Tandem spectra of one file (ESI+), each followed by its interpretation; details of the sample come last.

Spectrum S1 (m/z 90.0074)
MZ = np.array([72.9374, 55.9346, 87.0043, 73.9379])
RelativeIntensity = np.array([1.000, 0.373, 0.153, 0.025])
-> Reads as inorganic or metal-containing ion. Estimated probability 0.80. Eluted at 19.6 min.

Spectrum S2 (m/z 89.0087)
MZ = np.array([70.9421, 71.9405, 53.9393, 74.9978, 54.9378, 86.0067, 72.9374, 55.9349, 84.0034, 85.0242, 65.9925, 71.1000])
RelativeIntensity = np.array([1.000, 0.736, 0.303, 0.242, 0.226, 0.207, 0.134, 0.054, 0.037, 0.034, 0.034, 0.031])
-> Reads as inorganic or metal-containing ion. Estimated probability 0.80. Eluted at 19.6 min.

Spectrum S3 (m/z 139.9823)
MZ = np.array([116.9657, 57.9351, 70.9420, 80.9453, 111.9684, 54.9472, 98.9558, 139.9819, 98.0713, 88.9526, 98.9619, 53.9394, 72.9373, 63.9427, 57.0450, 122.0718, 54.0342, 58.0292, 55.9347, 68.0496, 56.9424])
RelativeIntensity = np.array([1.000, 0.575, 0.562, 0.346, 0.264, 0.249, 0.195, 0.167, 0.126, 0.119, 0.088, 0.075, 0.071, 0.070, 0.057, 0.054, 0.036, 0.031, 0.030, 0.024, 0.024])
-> Reads as inorganic or metal-containing ion. Estimated probability 0.80. Eluted at 19.6 min.

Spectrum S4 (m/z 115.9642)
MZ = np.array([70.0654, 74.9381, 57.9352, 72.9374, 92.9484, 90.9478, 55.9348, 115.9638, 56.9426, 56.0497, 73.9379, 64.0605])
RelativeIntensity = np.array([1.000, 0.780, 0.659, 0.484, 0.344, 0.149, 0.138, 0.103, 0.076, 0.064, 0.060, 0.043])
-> Likely nickel adduct ion: NiC2H4NO+. A better scan would help confirm this. Estimated probability 0.85. Eluted at 19.5 min.

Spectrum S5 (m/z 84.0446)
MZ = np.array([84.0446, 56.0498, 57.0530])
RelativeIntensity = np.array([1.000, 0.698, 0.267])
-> Ion formula C4H6NO+; adduct and structure open. A better scan would help confirm this. Estimated probability 0.98. Eluted at 19.6 min.
Peak formulas, by exact mass: 56.0498 C3H6N+ loss of CO | 84.0446 C4H6NO+ precursor

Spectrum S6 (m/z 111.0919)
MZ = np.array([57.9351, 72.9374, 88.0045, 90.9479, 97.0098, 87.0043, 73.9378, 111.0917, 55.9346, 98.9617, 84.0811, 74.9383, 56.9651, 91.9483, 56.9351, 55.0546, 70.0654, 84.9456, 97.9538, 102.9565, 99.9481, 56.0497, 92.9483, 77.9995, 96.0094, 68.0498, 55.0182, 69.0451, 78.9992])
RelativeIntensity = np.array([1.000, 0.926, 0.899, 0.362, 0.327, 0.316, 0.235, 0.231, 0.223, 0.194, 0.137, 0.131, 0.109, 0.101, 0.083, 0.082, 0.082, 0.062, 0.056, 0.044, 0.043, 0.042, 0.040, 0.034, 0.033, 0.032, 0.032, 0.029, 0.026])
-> Best ion formula, uncertain: C6H11N2+. The call may need more than this one scan. Much of the strong signal is not assigned to this ion. Eluted at 19.6 min.

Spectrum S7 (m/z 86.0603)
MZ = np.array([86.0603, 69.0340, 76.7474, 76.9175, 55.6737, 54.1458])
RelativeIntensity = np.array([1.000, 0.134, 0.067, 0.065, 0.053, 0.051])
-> Ion formula C4H8NO+; adduct and structure open. A better scan would help confirm this. Eluted at 19.5 min.

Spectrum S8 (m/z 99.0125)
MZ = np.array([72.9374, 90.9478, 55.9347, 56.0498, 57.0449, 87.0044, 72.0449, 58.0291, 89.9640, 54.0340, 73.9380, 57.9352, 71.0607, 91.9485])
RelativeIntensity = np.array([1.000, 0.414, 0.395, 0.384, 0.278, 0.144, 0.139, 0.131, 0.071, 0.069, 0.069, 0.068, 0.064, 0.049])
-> By mass alone: 54.0340 C3H4N+. Formula: undetermined. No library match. Eluted at 19.5 min.

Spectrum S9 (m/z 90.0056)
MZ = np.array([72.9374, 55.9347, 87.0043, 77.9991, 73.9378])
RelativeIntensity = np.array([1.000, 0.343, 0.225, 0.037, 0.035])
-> Reads as inorganic or metal-containing ion. Estimated probability 0.80. Eluted at 19.6 min.

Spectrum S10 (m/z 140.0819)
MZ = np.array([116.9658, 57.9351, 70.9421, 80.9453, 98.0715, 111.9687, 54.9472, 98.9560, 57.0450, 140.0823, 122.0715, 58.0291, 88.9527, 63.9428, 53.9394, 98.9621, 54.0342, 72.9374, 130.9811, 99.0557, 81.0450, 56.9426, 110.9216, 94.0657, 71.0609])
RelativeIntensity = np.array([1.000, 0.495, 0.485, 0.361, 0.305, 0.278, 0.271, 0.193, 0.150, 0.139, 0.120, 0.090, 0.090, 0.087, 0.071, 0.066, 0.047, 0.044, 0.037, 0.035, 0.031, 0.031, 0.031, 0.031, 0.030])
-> Best ion formula, uncertain: C6H10N3O+. Much of the strong signal is not assigned to this ion. Eluted at 19.6 min.

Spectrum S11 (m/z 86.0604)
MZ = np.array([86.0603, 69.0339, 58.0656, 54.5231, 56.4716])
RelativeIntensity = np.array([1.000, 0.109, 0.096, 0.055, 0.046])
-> Ion formula C4H8NO+; adduct and structure open. Estimated probability 1.00. Eluted at 19.6 min.
Peak formulas, by exact mass: 58.0656 C3H8N+ loss of CO | 69.0339 C4H5O+ loss of NH3 | 86.0603 C4H8NO+ precursor

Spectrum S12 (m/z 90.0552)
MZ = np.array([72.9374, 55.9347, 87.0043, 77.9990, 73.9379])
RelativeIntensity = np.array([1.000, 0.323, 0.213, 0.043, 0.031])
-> Best ion formula, uncertain: C3H8NO2+. Much of the strong signal is not assigned to this ion. Eluted at 19.6 min.

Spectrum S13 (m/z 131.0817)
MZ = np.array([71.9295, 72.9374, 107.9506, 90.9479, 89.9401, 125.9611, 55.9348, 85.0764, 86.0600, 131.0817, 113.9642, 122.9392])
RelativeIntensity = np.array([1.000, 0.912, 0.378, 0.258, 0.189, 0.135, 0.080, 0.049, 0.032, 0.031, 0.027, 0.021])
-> Reads as inorganic or metal-containing ion. Estimated probability 0.80. Eluted at 19.6 min.

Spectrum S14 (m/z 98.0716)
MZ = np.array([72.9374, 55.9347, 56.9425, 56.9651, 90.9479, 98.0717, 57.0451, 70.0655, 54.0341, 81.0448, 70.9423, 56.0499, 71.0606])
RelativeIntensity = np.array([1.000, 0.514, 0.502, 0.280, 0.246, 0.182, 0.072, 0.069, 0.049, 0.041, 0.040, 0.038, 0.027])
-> Best ion formula, uncertain: C4H8N3+. The call may need more than this one scan. Much of the strong signal is not assigned to this ion. Eluted at 19.6 min.

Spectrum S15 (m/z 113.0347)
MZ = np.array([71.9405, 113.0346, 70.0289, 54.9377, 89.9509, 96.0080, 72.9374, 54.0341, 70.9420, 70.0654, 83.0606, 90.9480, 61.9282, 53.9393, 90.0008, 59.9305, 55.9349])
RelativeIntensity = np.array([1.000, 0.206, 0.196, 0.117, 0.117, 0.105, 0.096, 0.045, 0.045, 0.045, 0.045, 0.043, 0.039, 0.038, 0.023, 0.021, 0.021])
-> Ion formula C4H5N2O2+; adduct and structure open. Much of the strong signal is not assigned to this ion. Eluted at 19.6 min.

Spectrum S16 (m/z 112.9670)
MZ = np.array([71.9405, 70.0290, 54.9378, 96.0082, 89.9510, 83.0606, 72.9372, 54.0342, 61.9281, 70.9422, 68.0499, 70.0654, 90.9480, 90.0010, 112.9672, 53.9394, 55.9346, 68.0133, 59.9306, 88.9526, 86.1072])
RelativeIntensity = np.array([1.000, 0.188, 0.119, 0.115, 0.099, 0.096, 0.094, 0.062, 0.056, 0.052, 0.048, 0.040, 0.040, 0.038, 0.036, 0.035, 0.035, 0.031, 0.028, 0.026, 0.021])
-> Formula: undetermined. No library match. Eluted at 19.6 min.

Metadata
Acquired on: Orbitrap Fusion Lumos
Preparation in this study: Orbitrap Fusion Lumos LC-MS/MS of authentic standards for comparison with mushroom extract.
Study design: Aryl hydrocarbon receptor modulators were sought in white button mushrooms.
Sample metadata: material: 2-mercaptobenzothiazole; run type: standard
Dataset: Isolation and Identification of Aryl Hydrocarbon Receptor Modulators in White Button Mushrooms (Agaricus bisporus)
